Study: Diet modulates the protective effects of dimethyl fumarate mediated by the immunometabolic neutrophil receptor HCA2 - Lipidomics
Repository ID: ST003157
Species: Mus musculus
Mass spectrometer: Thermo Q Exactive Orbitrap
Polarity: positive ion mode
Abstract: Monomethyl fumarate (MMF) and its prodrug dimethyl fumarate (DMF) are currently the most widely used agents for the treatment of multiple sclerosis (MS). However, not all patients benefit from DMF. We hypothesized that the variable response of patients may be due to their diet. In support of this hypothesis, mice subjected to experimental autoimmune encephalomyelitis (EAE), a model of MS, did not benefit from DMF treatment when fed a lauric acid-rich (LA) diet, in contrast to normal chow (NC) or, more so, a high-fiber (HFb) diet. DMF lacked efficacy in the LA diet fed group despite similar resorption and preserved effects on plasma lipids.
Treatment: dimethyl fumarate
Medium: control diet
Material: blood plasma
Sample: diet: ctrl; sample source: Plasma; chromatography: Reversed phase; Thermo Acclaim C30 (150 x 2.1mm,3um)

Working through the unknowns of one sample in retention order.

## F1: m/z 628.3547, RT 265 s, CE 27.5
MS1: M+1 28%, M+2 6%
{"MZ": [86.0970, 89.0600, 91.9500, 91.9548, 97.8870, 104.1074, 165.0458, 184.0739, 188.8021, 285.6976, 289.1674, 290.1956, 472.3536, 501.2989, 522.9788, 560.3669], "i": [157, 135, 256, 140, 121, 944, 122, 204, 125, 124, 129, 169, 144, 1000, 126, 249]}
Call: Candidate ion formulas, none certain: C30H56NNaO9P+, score 0.09. Small ions: 104.1074 C5H14NO+, 89.0600 C4H9O2+, 86.0970 C5H12N+. Possible markers: 104.1074 (choline).

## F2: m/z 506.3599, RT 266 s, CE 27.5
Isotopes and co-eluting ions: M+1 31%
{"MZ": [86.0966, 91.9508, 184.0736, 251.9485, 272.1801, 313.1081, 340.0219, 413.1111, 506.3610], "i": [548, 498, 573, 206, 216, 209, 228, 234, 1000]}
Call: Composition C26H53NO6P+; not identified further.

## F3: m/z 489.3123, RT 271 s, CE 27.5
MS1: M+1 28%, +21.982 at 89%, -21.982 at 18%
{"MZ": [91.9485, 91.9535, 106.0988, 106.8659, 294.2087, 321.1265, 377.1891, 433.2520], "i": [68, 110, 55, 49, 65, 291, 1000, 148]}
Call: Ion C29H46O4P+, likely [M+H]+ of C29H45O4P; structure open.
Chance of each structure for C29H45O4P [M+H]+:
  bis(2,4-ditert-butylphenyl) methyl phosphate, COP(=O)(Oc1ccc(C(C)(C)C)cc1C(C)(C)C)Oc1ccc(C(C)(C)C)cc1C(C)(C)C, p=0.37
  something else, p=0.63
Peak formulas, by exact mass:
  m/z 321.1265 C17H22O4P+
  m/z 377.1891 C21H30O4P+
  m/z 433.2520 C25H38O4P+ (loss of C4H8)

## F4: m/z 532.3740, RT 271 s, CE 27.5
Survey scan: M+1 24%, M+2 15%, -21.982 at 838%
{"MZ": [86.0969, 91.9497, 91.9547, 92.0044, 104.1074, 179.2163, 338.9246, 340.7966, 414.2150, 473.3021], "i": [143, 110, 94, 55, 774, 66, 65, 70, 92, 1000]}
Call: Likely the lipid LPC O-18:0 (C26H56NO6P, [M+Na]+).
Peak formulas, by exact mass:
  m/z 86.0969 C5H12N+
  m/z 104.1074 C5H14NO+
  m/z 473.3021 C23H47NaO6P+ (loss of C3H9N)

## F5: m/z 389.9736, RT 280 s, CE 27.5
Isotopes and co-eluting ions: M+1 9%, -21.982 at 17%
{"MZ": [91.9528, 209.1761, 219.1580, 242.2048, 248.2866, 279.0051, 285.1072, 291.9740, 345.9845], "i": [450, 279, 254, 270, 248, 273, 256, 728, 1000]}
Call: Reads as inorganic or metal-containing ion. This scan alone may not settle the call.

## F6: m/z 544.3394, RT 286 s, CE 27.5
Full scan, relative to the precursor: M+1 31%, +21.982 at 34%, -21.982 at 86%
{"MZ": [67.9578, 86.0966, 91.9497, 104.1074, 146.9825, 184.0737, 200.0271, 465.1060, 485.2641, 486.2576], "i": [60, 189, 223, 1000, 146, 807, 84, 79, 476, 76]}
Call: Ion C26H52NNaO7P+, likely [M+Na]+ of C26H52NO7P; structure open. Likely class: Glycerophospholipids.
Peak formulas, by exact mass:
  m/z 86.0966 C5H12N+
  m/z 104.1074 C5H14NO+
  m/z 146.9825 C2H5NaO4P+
  m/z 485.2641 C23H43NaO7P+ (loss of C3H9N)
  m/z 486.2576 C22H42NNaO7P+ (loss of C4H10)

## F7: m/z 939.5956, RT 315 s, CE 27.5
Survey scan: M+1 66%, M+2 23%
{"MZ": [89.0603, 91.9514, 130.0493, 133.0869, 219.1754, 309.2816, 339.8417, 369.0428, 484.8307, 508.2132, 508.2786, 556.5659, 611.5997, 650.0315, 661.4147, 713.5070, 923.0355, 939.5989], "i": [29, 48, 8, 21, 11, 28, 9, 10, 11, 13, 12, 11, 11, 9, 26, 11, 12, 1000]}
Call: Tentative composition C56H84NaO10+.
Peak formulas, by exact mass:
  m/z 219.1754 C15H23O+
  m/z 309.2816 C20H37O2+
  m/z 713.5070 C43H69O8+
  m/z 939.5989 C56H84NaO10+ (precursor)

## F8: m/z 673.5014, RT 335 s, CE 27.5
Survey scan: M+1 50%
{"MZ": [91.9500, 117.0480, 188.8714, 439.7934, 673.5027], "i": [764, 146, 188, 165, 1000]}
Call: Reads as inorganic or metal-containing ion.

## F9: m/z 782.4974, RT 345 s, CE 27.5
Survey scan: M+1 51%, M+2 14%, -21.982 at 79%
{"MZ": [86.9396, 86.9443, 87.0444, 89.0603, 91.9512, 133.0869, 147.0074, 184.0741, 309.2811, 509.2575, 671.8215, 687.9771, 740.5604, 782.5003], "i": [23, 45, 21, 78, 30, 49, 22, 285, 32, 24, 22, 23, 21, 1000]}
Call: Small ions: 89.0603 C4H9O2+, 87.0444 C4H7O2+. Possible markers: 89.0603 (polyethylene glycol unit).

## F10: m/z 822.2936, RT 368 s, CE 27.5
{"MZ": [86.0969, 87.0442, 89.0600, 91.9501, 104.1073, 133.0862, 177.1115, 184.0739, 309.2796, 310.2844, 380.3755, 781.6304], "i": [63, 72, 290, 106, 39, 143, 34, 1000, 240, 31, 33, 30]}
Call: Small ions: 89.0600 C4H9O2+, 87.0442 C4H7O2+, 86.0969 C5H12N+. Possible markers: 89.0600 (polyethylene glycol unit). The spectrum may be mixed.

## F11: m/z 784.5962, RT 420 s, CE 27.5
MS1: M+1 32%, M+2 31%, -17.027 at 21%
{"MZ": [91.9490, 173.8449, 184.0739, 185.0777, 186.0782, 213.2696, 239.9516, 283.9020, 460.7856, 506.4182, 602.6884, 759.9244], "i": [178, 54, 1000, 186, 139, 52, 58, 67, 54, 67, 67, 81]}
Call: Tentatively the lipid SM 38:5;O3 (C43H79N2O7P, [M+NH4]+).
Peak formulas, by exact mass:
  m/z 184.0739 C5H15NO4P+

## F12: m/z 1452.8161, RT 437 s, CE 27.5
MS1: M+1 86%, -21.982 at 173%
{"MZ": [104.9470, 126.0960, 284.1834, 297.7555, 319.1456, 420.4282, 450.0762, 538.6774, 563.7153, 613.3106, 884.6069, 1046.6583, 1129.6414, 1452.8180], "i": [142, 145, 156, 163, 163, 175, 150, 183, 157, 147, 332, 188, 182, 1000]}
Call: Tentative composition C68H123N3NaO28+. This ion alone may not settle the call.

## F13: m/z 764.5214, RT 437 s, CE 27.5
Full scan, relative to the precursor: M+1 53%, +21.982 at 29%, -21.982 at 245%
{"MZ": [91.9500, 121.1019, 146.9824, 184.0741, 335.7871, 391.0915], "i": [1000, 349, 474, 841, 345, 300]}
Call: Tentative composition C41H76NNaO8P+. This ion alone may not settle the call.
Peak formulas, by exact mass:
  m/z 121.1019 C9H13+
  m/z 146.9824 C2H5NaO4P+

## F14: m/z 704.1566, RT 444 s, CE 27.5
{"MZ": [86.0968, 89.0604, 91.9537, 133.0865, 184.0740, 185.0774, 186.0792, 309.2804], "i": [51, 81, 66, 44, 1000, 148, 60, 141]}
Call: Small ions: 89.0604 C4H9O2+, 86.0968 C5H12N+. The spectrum may be mixed.

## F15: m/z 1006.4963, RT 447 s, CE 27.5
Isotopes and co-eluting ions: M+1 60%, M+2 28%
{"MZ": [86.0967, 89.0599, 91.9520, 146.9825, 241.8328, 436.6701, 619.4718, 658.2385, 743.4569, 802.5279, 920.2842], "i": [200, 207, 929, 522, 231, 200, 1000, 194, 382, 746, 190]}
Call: Small ions: 89.0599 C4H9O2+, 86.0967 C5H12N+. Possible markers: 89.0599 (polyethylene glycol unit), 86.0967 (leucine or isoleucine immonium).

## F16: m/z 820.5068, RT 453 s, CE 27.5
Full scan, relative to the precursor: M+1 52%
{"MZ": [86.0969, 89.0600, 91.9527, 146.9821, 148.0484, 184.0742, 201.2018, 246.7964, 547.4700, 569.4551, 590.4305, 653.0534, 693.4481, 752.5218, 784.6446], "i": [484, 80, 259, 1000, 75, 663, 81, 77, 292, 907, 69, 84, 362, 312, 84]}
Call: Small ions: 89.0600 C4H9O2+, 86.0969 C5H12N+.
